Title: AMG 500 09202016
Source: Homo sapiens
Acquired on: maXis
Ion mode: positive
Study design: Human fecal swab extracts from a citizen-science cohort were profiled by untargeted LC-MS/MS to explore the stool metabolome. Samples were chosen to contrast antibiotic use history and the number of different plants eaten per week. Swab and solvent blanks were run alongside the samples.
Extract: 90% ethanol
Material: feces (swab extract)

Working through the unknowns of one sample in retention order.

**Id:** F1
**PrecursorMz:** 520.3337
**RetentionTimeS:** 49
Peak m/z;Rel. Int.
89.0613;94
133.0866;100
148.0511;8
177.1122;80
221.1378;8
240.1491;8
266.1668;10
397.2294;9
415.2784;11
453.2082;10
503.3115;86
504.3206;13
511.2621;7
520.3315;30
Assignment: Ion formula C22H50NO12+; adduct and structure open. This scan alone may not settle the call.

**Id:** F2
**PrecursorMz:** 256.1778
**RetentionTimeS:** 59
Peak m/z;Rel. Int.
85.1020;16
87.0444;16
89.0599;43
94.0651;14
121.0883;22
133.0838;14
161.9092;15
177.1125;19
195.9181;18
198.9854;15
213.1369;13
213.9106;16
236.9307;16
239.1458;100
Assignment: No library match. Formula: undetermined. Fragments with one fitting formula: 94.0651 C6H8N+, 85.1020 C6H13+.

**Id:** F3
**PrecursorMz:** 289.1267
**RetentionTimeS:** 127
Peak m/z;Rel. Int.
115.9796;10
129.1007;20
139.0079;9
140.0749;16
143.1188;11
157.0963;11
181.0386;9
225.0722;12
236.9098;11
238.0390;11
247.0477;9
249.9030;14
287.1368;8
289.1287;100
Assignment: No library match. Formula: undetermined. Fragments with one fitting formula: 143.1188 C7H15N2O+.

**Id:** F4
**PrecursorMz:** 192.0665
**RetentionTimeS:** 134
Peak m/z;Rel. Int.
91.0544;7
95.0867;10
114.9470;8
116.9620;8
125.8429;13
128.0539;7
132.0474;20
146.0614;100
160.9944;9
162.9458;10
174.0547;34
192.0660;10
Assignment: Best ion formula, uncertain: C10H10NO3+. This scan alone may not settle the call.
Peak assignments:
- 192.0660 precursor
- 174.0547 C10H8NO2+
- 146.0614 C9H8NO+
- 91.0544 C7H7+

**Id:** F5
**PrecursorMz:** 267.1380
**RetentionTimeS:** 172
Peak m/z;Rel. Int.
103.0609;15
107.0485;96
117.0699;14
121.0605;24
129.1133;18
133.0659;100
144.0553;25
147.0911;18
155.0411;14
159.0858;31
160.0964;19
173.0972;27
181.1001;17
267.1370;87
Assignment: Ion formula C18H19O2+; adduct and structure open.

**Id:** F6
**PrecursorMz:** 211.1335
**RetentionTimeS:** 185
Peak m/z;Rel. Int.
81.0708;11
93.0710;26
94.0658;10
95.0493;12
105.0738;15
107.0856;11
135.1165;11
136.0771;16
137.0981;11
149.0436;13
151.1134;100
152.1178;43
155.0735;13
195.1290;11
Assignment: Ion formula C12H19O3+; adduct and structure open. This scan alone may not settle the call. Much of the strong signal is not assigned to this ion.

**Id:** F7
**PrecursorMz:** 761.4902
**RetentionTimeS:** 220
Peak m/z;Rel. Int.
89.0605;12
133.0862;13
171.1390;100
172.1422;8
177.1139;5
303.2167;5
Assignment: [M+H]+ of C36H72O16; best candidate, uncertain: CCCCCCCC(=O)OCCOCCOCCOCCOCCOCCOCCOCCOCCOCCOCCOCCOCCOCCO. Likely class: Fatty Acyls.
Peak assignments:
- 303.2167 C16H31O5+
- 177.1139 C8H17O4+
- 171.1390 C10H19O2+
- 133.0862 C6H13O3+
- 89.0605 C4H9O2+
Candidates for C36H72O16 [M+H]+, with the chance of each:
- CCCCCCCC(=O)OCCOCCOCCOCCOCCOCCOCCOCCOCCOCCOCCOCCOCCOCCO 68%
- CCCCC(CC)C(=O)OCCOCCOCCOCCOCCOCCOCCOCCOCCOCCOCCOCCOCCOCCO 6%
- other 26%

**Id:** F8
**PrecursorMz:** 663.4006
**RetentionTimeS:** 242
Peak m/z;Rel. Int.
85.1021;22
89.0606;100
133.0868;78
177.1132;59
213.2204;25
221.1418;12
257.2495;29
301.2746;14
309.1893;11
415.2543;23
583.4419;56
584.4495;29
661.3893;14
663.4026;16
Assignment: Ion C30H63O13S+, likely [M+H]+ of C30H62O13S; structure open. Likely class: Organic sulfuric acids and derivatives.
Peak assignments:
- 663.4026 precursor
- 583.4419 C30H63O10+
- 415.2543 C18H39O10+
- 309.1893 C18H29O2S+
- 301.2746 C18H37O3+
- 257.2495 C16H33O2+
- 177.1132 C8H17O4+
- 133.0868 C6H13O3+
- 89.0606 C4H9O2+
- 85.1021 C6H13+
Candidates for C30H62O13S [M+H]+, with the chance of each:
- CCCCCCCCCCCCOCCOCCOCCOCCOCCOCCOCCOCCOCCOS(=O)(=O)O 44%
- other 56%

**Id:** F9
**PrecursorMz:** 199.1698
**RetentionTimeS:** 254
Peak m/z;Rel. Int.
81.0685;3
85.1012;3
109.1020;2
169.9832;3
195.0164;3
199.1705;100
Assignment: Ion C12H23O2+, likely [M+H]+ of C12H22O2; structure open.

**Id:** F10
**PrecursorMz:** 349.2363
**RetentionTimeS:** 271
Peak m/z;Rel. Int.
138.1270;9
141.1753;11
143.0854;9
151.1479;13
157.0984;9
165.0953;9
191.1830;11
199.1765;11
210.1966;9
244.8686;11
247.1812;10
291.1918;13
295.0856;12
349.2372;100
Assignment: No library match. Formula: undetermined. Fragments with one fitting formula: 151.1479 C11H19+, 143.0854 C11H11+.

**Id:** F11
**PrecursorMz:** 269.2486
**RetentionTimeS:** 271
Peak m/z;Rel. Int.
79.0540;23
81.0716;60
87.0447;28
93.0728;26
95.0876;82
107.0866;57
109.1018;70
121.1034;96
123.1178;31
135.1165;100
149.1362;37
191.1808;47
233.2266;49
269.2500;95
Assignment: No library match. Formula: undetermined. Fragments with one fitting formula: 123.1178 C9H15+, 109.1018 C8H13+, 87.0447 C4H7O2+.

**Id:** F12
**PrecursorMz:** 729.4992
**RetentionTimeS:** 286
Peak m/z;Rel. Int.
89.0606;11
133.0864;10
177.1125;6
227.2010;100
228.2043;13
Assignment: [M+H]+ of C36H72O14; probably CCCCCCCCCCCC(=O)OCCOCCOCCOCCOCCOCCOCCOCCOCCOCCOCCOCCO or a near isomer. Likely class: Fatty Acyls.
Peak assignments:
- 227.2010 C14H27O2+
- 177.1125 C8H17O4+
- 133.0864 C6H13O3+
- 89.0606 C4H9O2+
Candidates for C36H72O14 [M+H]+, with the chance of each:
- CCCCCCCCCCCC(=O)OCCOCCOCCOCCOCCOCCOCCOCCOCCOCCOCCOCCO 74%
- other 26%

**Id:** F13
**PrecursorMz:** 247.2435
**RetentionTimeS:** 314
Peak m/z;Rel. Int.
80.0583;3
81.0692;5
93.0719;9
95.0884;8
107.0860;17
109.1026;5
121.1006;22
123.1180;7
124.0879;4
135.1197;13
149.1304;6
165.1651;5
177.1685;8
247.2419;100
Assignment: Best ion formula, uncertain: C18H31+. This scan alone may not settle the call.

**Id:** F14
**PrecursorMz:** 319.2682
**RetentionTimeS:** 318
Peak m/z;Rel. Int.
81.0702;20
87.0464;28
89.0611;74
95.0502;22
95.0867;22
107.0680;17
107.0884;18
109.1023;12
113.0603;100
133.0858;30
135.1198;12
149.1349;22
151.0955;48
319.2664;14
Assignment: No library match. Formula: undetermined. Fragments with one fitting formula: 109.1023 C8H13+, 95.0867 C7H11+, 95.0502 C6H7O+, 81.0702 C6H9+.

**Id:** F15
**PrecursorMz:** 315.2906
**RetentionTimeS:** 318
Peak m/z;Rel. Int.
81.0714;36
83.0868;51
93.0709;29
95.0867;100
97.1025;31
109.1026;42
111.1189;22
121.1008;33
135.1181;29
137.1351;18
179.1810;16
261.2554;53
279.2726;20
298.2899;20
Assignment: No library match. Formula: undetermined. Fragments with one fitting formula: 109.1026 C8H13+, 97.1025 C7H13+, 95.0867 C7H11+, 93.0709 C7H9+, 83.0868 C6H11+.

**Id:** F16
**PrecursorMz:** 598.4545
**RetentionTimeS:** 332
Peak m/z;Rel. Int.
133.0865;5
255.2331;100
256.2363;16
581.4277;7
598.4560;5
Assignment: [M+NH4]+ of C30H60O10; probably CCCCCCCCCCCCCC(=O)OCCOCCOCCOCCOCCOCCOCCOCCO or a near isomer. Likely class: Fatty Acyls.
Peak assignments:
- 598.4560 precursor
- 581.4277 C30H61O10+
- 255.2331 C16H31O2+
- 133.0865 C6H13O3+
Candidates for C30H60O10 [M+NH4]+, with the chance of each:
- CCCCCCCCCCCCCC(=O)OCCOCCOCCOCCOCCOCCOCCOCCO 74%
- other 26%

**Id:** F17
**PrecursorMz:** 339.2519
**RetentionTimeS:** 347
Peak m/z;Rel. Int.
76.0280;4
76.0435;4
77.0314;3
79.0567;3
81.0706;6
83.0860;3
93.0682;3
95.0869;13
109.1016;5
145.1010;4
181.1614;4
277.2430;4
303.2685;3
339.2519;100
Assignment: Ion formula C18H36NaO4+; adduct and structure open. This ion alone may not settle the call.

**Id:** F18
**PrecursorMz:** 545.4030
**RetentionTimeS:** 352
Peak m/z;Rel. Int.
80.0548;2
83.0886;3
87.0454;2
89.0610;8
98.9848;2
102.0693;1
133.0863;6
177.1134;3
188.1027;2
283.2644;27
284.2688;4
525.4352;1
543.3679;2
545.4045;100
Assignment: Best ion formula, uncertain: C28H58NaO8+. This ion alone may not settle the call.
Peak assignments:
- 545.4045 precursor
- 283.2644 C18H35O2+
- 87.0454 C4H7O2+

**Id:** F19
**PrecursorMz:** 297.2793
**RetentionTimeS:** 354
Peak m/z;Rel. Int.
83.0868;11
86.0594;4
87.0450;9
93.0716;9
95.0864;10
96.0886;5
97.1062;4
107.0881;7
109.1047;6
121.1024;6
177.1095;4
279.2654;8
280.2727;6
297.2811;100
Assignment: Ion formula C19H37O2+; adduct and structure open.

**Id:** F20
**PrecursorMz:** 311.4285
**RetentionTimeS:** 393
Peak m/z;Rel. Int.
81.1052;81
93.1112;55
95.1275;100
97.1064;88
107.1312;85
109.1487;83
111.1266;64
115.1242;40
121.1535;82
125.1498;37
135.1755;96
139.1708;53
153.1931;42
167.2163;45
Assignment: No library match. Formula: undetermined.

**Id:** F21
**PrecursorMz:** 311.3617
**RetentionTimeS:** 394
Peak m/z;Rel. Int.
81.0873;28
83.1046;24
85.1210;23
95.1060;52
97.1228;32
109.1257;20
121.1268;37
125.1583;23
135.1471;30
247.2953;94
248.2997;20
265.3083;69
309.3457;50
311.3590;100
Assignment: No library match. Formula: undetermined.

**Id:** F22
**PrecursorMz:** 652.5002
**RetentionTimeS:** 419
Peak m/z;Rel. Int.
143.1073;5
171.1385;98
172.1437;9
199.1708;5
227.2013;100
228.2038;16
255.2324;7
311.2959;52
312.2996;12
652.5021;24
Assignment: Tentatively CCCCCCCCCCCC(=O)OCCOCCOCCOCCOCCOCCOCCOC(=O)CCCCCCC or a related isomer (C34H66O10, [M+NH4]+). Likely class: Fatty Acyls.
Peak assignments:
- 652.5021 precursor
- 311.2959 C20H39O2+
- 255.2324 C16H31O2+
- 227.2013 C14H27O2+
- 199.1708 C12H23O2+
- 171.1385 C10H19O2+
- 143.1073 C8H15O2+
Candidates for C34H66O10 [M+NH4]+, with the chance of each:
- CCCCCCCCCCCC(=O)OCCOCCOCCOCCOCCOCCOCCOC(=O)CCCCCCC 66%
- other 34%

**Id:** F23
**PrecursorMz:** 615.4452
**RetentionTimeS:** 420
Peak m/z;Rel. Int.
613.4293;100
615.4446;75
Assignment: Best ion formula, uncertain: C32H64NaO9+. This ion alone may not settle the call.

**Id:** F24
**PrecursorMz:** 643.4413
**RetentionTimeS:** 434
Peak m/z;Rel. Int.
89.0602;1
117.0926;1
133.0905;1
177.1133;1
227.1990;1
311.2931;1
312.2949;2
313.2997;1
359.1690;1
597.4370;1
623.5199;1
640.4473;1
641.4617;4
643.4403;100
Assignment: Best ion formula, uncertain: C33H64NaO10+. This ion alone may not settle the call.

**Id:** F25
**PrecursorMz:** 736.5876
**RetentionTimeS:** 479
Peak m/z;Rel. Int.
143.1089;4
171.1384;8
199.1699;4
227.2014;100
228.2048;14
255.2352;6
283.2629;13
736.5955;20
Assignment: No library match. Ranked ion formulas (unconfirmed): C47H78NO5+, score 0.48.

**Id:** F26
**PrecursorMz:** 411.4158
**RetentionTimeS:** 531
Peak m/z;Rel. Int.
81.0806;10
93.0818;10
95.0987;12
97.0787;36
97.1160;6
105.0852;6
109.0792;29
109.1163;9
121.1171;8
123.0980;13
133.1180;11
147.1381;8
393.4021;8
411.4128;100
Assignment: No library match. Formula: undetermined. Fragments with one fitting formula: 147.1381 C8H19O2+.

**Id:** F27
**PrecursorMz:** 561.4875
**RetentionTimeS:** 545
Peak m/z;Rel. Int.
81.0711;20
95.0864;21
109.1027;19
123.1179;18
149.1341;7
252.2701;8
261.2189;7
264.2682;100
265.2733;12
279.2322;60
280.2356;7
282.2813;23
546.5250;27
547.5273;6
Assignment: Best ion formula, uncertain: C36H65O4+. This scan alone may not settle the call. Much of the strong signal is not assigned to this ion.

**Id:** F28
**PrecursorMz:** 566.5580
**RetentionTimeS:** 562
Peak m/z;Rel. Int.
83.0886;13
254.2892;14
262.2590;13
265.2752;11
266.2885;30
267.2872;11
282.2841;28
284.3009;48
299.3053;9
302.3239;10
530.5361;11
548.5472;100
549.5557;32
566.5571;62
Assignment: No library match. Formula: undetermined. Neutral losses: H2O to 548.5472, 2 H2O to 530.5361.

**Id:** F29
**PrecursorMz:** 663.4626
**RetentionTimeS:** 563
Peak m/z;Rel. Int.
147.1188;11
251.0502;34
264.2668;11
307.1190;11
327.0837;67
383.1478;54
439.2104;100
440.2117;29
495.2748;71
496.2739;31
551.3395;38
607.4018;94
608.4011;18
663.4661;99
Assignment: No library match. Ranked ion formulas (unconfirmed): C42H63O6+, score 0.32. Neutral losses: C4H8 to 607.4018.
